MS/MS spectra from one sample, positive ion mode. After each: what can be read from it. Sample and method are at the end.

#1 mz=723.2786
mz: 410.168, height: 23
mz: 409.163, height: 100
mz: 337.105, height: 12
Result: Formula candidates: C42H43O11+, score 0.14. tR 322 s.

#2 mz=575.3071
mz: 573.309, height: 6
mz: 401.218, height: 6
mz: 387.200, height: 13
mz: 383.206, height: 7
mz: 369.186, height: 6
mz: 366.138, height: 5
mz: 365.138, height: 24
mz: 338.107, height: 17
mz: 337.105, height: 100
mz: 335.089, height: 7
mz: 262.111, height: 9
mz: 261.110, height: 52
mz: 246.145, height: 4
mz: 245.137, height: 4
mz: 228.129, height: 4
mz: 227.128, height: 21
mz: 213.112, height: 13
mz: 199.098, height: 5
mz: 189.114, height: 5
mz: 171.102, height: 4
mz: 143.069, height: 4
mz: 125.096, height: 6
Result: Tentative composition C28H47O12+. This scan alone may not settle the call. Some main peaks are unassigned, so the spectrum may be mixed. tR 328 s.

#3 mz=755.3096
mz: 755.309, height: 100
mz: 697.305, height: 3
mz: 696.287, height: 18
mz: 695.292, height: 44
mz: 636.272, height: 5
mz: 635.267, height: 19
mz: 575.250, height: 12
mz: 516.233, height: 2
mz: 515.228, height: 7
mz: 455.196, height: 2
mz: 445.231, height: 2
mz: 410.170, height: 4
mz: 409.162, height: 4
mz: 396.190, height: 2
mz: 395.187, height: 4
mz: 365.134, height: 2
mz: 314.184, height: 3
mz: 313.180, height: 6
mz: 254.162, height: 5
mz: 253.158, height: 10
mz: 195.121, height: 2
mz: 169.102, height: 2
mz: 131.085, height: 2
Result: Tentative composition C34H52NaO17+. Estimated probability 0.67. tR 330 s.
Peak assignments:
- 755.309 C34H52NaO17+ precursor
- 575.250 C28H40NaO11+
- 455.196 C22H31O10+
- 445.231 C18H37O12+
- 169.102 C13H13+

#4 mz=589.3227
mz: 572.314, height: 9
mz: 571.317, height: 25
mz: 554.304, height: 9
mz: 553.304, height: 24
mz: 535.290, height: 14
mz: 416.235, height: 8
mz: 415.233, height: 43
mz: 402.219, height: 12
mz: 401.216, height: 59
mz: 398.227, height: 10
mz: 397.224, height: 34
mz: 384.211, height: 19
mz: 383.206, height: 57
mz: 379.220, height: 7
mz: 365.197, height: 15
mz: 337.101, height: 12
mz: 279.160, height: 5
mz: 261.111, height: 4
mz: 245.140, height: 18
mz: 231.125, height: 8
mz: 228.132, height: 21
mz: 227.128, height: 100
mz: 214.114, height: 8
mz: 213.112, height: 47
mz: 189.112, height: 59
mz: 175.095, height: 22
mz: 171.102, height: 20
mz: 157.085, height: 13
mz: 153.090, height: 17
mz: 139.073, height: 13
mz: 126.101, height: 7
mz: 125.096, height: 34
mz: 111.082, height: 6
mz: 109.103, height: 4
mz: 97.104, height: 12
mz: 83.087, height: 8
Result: Tentative composition C29H49O12+. tR 336 s.
Peak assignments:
- 571.317 C29H47O11+ (loss of H2O)
- 553.304 C29H45O10+ (loss of 2 H2O)
- 535.290 C29H43O9+ (loss of 3 H2O)
- 415.233 C21H35O8+
- 401.216 C20H33O8+
- 397.224 C21H33O7+
- 383.206 C20H31O7+
- 365.197 C20H29O6+
- 279.160 C16H23O4+
- 261.111 C15H17O4+
- 245.140 C12H21O5+
- 231.125 C11H19O5+
- 227.128 C12H19O4+
- 213.112 C11H17O4+
- 189.112 C9H17O4+
- 175.095 C8H15O4+
- 171.102 C9H15O3+
- 157.085 C8H13O3+
- 153.090 C9H13O2+
- 125.096 C8H13O+
- 111.082 C7H11O+
- 109.103 C8H13+
- 83.087 C6H11+

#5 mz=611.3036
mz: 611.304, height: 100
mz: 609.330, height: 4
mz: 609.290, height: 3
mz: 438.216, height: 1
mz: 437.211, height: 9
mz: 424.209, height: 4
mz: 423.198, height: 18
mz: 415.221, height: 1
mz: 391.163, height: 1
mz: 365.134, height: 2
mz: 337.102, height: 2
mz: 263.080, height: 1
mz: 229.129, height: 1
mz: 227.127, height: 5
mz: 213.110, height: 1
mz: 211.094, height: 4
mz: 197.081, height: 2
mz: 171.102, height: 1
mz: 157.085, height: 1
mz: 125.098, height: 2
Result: Tentative composition C29H48NaO12+. tR 337 s.
Peak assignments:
- 611.304 C29H48NaO12+ precursor
- 437.211 C21H34NaO8+
- 211.094 C9H16NaO4+
- 197.081 C10H13O4+
- 171.102 C9H15O3+
- 125.098 C8H13O+

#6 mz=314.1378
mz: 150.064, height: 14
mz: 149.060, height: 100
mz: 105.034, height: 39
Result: Tentative composition C18H20NO4+. This scan alone may not settle the call. Estimated probability 0.89. tR 337 s.
Peak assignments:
- 149.060 C9H9O2+
- 105.034 C7H5O+

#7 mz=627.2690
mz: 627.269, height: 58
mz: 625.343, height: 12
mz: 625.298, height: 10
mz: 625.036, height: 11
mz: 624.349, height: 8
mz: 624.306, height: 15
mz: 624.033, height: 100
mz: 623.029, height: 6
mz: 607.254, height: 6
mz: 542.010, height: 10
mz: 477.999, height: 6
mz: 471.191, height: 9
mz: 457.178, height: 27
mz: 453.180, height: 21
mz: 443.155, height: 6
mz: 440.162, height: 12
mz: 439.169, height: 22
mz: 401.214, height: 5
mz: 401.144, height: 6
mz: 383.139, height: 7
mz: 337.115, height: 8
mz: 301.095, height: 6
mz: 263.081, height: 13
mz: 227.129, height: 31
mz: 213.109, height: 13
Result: Tentative composition C36H39N2O8+. This ion alone may not settle the call. tR 339 s.

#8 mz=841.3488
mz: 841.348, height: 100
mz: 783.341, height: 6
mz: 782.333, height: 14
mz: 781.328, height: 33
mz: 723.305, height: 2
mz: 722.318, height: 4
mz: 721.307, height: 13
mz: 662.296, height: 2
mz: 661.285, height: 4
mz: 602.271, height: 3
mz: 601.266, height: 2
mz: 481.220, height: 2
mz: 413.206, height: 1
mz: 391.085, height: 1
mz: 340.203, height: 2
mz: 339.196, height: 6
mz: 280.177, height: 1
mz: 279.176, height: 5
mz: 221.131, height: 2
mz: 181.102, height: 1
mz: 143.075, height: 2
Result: Mass differences fit C2H4O2 to 781.328, C6H12O6 to 661.285. tR 340 s.

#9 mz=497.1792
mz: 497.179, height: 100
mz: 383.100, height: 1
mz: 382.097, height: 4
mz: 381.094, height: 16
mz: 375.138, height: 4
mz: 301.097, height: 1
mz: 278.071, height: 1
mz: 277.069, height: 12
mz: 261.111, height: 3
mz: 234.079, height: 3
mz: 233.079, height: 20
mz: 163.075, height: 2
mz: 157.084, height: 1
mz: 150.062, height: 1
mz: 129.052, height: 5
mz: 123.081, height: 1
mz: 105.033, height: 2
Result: C25H30NaO9+; most likely C25H30O9 as [M+Na]+. No structure assigned. Estimated probability 0.89. tR 341 s.
Peak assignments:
- 497.179 C25H30NaO9+ precursor
- 381.094 C19H18NaO7+
- 375.138 C18H24NaO7+
- 129.052 C4H10NaO3+
- 123.081 C8H11O+

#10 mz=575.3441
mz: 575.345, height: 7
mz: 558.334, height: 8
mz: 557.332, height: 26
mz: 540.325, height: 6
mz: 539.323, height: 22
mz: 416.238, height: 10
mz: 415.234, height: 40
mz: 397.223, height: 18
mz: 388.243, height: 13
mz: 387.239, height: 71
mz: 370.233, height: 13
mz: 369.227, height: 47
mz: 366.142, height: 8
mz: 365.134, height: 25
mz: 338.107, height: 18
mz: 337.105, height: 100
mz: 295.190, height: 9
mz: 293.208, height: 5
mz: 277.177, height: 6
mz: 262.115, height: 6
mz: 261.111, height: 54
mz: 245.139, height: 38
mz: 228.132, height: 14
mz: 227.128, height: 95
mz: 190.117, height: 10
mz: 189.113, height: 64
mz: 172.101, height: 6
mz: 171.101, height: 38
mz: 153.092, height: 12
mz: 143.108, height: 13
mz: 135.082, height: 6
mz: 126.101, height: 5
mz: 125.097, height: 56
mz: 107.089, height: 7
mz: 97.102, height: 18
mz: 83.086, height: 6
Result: The ion is C29H51O11+. Estimated probability 0.98. tR 343 s.
Peak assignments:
- 575.345 C29H51O11+ precursor
- 557.332 C29H49O10+ (loss of H2O)
- 539.323 C29H47O9+ (loss of 2 H2O)
- 415.234 C21H35O8+
- 397.223 C21H33O7+
- 387.239 C20H35O7+
- 369.227 C20H33O6+
- 295.190 C17H27O4+
- 277.177 C17H25O3+
- 261.111 C15H17O4+
- 245.139 C12H21O5+
- 227.128 C12H19O4+
- 189.113 C9H17O4+
- 171.101 C9H15O3+
- 153.092 C9H13O2+
- 143.108 C8H15O2+
- 135.082 C9H11O+
- 125.097 C8H13O+
- 97.102 C7H13+
- 83.086 C6H11+

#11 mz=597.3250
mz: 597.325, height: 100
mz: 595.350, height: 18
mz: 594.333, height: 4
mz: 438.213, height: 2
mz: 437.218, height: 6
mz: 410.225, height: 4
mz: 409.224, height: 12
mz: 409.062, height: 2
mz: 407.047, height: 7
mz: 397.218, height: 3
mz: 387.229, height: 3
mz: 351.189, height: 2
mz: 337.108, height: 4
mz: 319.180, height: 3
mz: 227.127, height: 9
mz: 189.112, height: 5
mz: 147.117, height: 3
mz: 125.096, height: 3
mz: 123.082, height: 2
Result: The ion is C29H50NaO11+. This scan alone may not settle the call. Estimated probability 0.96. tR 343 s.
Peak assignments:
- 597.325 C29H50NaO11+ precursor
- 437.218 C21H34NaO8+
- 337.108 C11H22NaO10+
- 189.112 C9H17O4+
- 147.117 C11H15+
- 125.096 C8H13O+
- 123.082 C8H11O+

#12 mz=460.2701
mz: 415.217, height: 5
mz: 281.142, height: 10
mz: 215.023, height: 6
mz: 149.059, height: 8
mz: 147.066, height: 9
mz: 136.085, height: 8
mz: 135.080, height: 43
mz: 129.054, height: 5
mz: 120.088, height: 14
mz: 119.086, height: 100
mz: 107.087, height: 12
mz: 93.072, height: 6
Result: Tentative composition C26H38NO6+. This scan alone may not settle the call. Estimated probability 0.81. tR 347 s.
Peak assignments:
- 149.059 C9H9O2+
- 147.066 C6H11O4+
- 135.080 C9H11O+
- 129.054 C6H9O3+
- 119.086 C9H11+
- 107.087 C8H11+
- 93.072 C7H9+

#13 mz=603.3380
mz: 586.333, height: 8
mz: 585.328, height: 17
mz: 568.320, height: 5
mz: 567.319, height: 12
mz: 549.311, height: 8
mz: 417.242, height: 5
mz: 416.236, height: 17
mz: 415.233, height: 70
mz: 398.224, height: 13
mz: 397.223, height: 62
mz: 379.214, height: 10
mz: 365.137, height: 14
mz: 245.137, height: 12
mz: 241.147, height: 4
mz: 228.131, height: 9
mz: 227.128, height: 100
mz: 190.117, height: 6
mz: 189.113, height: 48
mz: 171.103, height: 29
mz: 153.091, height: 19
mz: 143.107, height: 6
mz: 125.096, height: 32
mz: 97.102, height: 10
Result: Tentative composition C30H51O12+. tR 350 s.
Peak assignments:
- 585.328 C30H49O11+ (loss of H2O)
- 567.319 C30H47O10+ (loss of 2 H2O)
- 549.311 C30H45O9+ (loss of 3 H2O)
- 415.233 C21H35O8+
- 397.223 C21H33O7+
- 379.214 C21H31O6+
- 245.137 C12H21O5+
- 227.128 C12H19O4+
- 189.113 C9H17O4+
- 171.103 C9H15O3+
- 153.091 C9H13O2+
- 143.107 C8H15O2+
- 125.096 C8H13O+
- 97.102 C7H13+

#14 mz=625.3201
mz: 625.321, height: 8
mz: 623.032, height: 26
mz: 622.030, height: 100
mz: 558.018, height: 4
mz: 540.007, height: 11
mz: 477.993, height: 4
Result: Tentative composition C30H50NaO12+. This scan alone may not settle the call. Some main peaks are unassigned, so the spectrum may be mixed. tR 350 s.

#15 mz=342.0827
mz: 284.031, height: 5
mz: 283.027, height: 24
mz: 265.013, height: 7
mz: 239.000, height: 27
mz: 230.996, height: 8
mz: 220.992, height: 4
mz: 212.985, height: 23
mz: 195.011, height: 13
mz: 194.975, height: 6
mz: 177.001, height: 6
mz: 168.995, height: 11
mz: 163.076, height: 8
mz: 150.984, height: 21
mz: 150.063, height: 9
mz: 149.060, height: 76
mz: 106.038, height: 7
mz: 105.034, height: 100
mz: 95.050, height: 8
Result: Probably not a sample metabolite as such: calcium adduct ion, CaC17H19N2OCl+. Estimated probability 0.55. tR 359 s.

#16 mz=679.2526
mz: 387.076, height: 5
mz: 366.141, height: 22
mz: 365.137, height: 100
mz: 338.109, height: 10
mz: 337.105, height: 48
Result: Formula candidates: C40H39O10+, score 0.16; C29H43O18+, score 0.10. tR 370 s.

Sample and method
Species: Homo sapiens
Instrument: maXis
Preparation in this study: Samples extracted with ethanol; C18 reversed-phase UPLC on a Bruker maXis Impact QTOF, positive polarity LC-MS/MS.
Clinical group: healthy late preterm infant
Material: skin swab
Method: C18 RP-UPLC maXis Impact positive mode
